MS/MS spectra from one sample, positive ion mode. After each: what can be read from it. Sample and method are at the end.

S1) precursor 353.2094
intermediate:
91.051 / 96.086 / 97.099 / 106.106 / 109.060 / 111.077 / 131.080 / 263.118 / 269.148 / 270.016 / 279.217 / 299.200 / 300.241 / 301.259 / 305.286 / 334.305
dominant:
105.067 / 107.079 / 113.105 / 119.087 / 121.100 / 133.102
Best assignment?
By mass alone: 113.105 C6H13N2+, 107.079 C3H11N2O2+, 97.099 C7H13+. No confident formula. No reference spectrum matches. Retention time: 1636 s.

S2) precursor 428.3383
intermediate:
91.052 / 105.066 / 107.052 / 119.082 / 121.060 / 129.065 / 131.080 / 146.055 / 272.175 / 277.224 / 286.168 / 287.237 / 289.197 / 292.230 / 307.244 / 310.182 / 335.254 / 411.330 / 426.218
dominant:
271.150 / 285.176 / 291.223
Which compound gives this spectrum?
Tentative composition C24H46NO5+. This scan alone may not settle the call. Much of the strong signal is not assigned to this ion. Retention time: 1636 s.

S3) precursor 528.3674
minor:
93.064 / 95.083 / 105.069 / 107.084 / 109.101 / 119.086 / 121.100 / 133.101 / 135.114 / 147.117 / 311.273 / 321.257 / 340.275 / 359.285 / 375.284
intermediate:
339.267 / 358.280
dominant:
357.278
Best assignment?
Tentative composition C32H50NO5+. Retention time: 1658 s.
Annotated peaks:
m/z 105.069 C8H9+
m/z 107.084 C8H11+
m/z 339.267 C24H35O+ loss of C8H15NO4
m/z 357.278 C24H37O2+ loss of C8H13NO3

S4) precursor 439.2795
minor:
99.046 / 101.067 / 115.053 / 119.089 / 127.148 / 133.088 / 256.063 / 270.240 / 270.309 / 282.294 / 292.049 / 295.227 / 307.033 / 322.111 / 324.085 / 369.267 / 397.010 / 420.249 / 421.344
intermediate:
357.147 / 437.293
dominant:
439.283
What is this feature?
By mass alone: 127.148 C9H19+. No confident formula. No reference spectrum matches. Retention time: 1669 s.

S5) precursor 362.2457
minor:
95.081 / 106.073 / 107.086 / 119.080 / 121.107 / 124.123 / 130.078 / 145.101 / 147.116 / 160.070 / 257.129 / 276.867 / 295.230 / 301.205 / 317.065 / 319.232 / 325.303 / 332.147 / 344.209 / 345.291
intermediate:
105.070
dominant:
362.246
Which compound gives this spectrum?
By mass alone: 145.101 C11H13+, 107.086 C8H11+, 105.070 C8H9+. No confident formula. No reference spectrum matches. Retention time: 1677 s.

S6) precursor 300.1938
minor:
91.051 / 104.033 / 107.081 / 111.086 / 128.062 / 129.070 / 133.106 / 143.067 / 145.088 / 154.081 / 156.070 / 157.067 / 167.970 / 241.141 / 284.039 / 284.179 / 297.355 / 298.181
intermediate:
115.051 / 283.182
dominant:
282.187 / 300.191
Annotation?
Tentative composition C19H26NO2+. Retention time: 1681 s.
Annotated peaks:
m/z 282.187 C19H24NO+ loss of H2O
m/z 300.191 C19H26NO2+ (precursor)
Chance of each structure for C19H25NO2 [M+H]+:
C=CCN1CCC23CCCCC2(O)C1Cc1ccc(O)cc13: 14%
none of these: 86%

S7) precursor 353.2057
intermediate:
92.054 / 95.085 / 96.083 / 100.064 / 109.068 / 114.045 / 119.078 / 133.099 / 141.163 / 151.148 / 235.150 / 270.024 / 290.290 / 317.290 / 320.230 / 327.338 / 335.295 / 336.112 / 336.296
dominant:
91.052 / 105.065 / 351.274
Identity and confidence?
By mass alone: 151.148 C11H19+, 141.163 C10H21+. No confident formula. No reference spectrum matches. Retention time: 1682 s.

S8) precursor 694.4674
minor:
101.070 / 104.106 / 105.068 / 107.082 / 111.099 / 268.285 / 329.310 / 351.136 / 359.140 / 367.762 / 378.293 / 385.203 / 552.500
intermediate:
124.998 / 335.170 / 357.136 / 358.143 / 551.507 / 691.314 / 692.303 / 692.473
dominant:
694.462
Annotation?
By mass alone: 104.106 C5H14NO+, 101.070 C4H9N2O+. Commonly read as 104.106 (choline), though other structures fit. No confident formula. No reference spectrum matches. Retention time: 1712 s.

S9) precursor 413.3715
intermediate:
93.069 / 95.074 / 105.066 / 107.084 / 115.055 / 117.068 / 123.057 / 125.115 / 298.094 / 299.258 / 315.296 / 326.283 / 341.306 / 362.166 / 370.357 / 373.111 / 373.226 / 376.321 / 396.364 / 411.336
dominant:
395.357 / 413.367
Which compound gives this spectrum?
Losses from the precursor: H2O to 395.357. Candidate ion formulas, none certain: C24H49N2O3+ (63% of fragment height). The first would be C24H48N2O3 as [M+H]+. If C24H49N2O3+: peaks explained: 395.357 C24H47N2O2+, 341.306 C21H41O3+, 315.296 C18H39N2O2+, 299.258 C18H35O3+, 117.068 C9H9+, 115.055 C9H7+, 107.084 C8H11+, 105.066 C3H9N2O2+, 93.069 C7H9+. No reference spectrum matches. Retention time: 1720 s.

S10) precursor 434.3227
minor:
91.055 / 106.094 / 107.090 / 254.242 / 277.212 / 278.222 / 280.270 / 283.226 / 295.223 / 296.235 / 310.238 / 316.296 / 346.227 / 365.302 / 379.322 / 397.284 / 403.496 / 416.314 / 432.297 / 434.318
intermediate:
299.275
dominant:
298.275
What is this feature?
Candidate ion formulas, none certain: C26H44NO4+ (76% of fragment height). If C26H44NO4+: fragment formulas: 416.314 C26H42NO3+, 299.275 C22H35+, 298.275 C18H36NO2+, 295.223 C18H31O3+, 91.055 C7H7+. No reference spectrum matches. Retention time: 1746 s.

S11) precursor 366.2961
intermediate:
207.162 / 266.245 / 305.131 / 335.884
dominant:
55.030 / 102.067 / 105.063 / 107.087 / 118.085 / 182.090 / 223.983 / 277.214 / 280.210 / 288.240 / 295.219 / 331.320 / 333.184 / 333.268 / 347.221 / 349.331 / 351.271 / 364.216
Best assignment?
By mass alone: 118.085 C5H12NO2+, 107.087 C8H11+, 55.030 C2H3N2+. No confident formula. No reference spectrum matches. Retention time: 1760 s.

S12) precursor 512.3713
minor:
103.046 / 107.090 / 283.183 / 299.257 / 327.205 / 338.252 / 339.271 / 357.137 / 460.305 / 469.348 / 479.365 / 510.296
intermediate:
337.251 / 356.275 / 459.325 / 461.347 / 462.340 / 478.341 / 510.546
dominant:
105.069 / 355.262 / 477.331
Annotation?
Tentative composition C32H50NO4+. Retention time: 1787 s.
Annotated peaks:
m/z 105.069 C8H9+
m/z 299.257 C18H35O3+
m/z 337.251 C24H33O+ loss of C8H17NO3
m/z 355.262 C24H35O2+ loss of C8H15NO2
m/z 356.275 C20H38NO4+ loss of C12H12
m/z 459.325 C32H43O2+ loss of 2 H2O + NH3
m/z 462.340 C31H44NO2+ loss of CH6O2
m/z 477.331 C32H45O3+ loss of H2O + NH3

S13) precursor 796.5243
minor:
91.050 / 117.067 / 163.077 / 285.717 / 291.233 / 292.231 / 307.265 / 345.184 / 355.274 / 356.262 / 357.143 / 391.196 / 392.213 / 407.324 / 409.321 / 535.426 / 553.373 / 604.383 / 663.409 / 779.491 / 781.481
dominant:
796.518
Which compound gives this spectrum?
Losses from the precursor: NH3 to 779.491. No confident formula. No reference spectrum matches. Retention time: 1793 s.

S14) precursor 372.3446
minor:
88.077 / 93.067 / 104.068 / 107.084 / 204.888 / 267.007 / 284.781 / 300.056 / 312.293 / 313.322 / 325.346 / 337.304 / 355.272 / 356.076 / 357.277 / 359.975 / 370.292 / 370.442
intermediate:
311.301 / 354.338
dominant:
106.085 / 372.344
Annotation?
Ion C22H46NO3+, likely [M+H]+ of C22H45NO3; structure open. Retention time: 1814 s.
Annotated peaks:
m/z 106.085 C4H12NO2+
m/z 107.084 C8H11+
m/z 354.338 C22H44NO2+ loss of H2O
m/z 372.344 C22H46NO3+ (precursor)
Chance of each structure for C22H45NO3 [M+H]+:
N,N-bis(2-hydroxyethyl)octadecanamide, CCCCCCCCCCCCCCCCCC(=O)N(CCO)CCO: 31%
N-(1,3-dihydroxybutan-2-yl)octadecanamide, CCCCCCCCCCCCCCCCCC(=O)NC(CO)C(C)O: 11%
none of these: 58%

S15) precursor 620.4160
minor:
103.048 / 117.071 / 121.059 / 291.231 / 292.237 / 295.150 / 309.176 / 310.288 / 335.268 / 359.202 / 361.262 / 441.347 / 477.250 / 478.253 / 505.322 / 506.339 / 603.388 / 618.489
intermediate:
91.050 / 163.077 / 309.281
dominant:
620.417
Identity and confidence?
Losses from the precursor: NH3 to 603.388. By mass alone: 103.048 C3H7N2O2+. No confident formula. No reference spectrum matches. Retention time: 1822 s.

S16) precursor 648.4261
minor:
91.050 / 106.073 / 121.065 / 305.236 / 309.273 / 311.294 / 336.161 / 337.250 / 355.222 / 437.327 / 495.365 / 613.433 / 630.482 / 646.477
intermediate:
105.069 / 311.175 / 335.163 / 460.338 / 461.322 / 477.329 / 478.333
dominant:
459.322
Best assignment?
Candidate ion formulas, none certain: C40H58NO6+ (86% of fragment height). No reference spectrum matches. Retention time: 1825 s.

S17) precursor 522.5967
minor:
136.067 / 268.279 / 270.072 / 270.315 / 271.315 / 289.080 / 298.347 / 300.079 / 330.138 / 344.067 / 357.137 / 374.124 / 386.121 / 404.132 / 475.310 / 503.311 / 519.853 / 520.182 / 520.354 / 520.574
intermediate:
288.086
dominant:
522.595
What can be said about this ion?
Tentative composition C36H76N+. Retention time: 1854 s.

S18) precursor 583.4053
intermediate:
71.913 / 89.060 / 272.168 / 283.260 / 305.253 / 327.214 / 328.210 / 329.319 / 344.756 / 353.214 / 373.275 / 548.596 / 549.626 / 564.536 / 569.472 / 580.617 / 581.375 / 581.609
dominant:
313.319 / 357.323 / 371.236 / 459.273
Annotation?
By mass alone: 89.060 C4H9O2+. Commonly read as 89.060 (polyethylene glycol unit), though other structures fit. No confident formula. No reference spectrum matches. Retention time: 1855 s.

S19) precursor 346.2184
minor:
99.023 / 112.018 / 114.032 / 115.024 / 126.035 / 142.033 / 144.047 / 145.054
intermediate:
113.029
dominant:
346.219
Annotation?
Candidate ion formulas, none certain: C21H32NOS+ (87% of fragment height). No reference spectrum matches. Retention time: 1858 s.

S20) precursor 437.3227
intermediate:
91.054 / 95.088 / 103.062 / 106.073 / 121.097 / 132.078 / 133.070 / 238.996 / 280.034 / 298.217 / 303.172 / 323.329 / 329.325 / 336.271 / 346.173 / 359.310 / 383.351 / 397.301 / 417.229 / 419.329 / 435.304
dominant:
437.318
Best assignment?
By mass alone: 91.054 C7H7+. Commonly read as 91.054 (benzyl or tropylium), though other structures fit. No confident formula. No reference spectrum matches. Retention time: 1928 s.

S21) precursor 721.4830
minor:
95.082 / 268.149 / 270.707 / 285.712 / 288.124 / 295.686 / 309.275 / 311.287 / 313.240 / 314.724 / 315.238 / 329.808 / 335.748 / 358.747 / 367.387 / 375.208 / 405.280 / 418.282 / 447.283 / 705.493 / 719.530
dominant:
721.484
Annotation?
Tentative composition C36H74KO11+. This ion alone may not settle the call. Retention time: 1970 s.

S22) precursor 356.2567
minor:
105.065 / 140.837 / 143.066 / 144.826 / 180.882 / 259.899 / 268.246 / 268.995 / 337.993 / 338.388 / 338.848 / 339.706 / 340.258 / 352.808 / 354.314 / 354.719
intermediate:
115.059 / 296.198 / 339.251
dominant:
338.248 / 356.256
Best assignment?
Candidate ion formulas, none certain: C23H34NO2+ (43% of fragment height). The first would be C23H33NO2 as [M+H]+. If C23H34NO2+: main product ions: 338.248 C23H32NO+, 296.198 C20H26NO+. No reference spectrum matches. Retention time: 1972 s.

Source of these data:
Sample origin: Bacteria (unidentified marine isolate)
Acquired on: micrOTOF-Q II
Preparation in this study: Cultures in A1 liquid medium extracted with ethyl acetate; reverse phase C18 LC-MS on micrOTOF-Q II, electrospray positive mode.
Insecticidal activity class: C
Medium: A1 liquid medium
Method: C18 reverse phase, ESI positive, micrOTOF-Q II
Extract: ethyl acetate
Material: bacterial culture extract
Title: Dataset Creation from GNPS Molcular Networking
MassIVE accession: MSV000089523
